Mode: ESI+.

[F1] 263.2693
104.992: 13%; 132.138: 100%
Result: Tentative composition C14H35N2O2+. Estimated probability 0.74. Elutes at 23.3 min.
Peak assignments: 132.138: C7H18NO+

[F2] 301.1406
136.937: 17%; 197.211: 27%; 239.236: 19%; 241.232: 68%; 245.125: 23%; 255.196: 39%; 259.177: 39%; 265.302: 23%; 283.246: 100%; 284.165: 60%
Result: Composition C16H22NaO4+; not identified further. Another ion of the same compound would help confirm this. Much of the strong signal is not assigned to this ion. Elutes at 23.5 min.

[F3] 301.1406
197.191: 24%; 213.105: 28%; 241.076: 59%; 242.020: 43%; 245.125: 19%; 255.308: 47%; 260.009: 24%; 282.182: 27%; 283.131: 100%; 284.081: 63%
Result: Composition C16H22NaO4+; not identified further. Another ion of the same compound would help confirm this. Much of the strong signal is not assigned to this ion. Elutes at 23.9 min.

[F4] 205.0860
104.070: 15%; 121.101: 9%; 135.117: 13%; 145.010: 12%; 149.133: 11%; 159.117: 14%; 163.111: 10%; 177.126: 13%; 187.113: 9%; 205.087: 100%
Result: Tentative composition C12H13O3+. The call may need more than this one scan. Elutes at 24.0 min.

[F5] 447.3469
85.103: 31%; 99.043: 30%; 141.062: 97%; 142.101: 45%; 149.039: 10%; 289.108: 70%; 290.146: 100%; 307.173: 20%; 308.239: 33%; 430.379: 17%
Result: Tentative composition C28H47O4+. This scan alone may not settle the call. Much of the strong signal is not assigned to this ion. Elutes at 23.5 min.

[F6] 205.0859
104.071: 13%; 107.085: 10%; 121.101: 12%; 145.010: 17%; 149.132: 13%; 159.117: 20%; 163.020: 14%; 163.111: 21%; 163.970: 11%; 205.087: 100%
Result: Tentative composition C12H13O3+. This scan alone may not settle the call. Elutes at 23.6 min.

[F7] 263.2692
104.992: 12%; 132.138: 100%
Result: Tentative composition C14H35N2O2+. Estimated probability 0.74. Elutes at 24.0 min.
Peak assignments: 132.138: C7H18NO+

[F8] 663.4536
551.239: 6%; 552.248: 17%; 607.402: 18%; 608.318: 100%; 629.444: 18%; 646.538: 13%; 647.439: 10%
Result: Composition C42H64O4P+; not identified further. This scan alone may not settle the call. Much of the strong signal is not assigned to this ion. Elutes at 23.7 min.

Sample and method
Instrument: LTQ Velos ETD
Study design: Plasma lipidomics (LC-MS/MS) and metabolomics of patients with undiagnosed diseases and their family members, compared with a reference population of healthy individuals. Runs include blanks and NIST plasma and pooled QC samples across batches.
Method: LC-MS/MS lipidomics, positive mode
Run type: blank
Study: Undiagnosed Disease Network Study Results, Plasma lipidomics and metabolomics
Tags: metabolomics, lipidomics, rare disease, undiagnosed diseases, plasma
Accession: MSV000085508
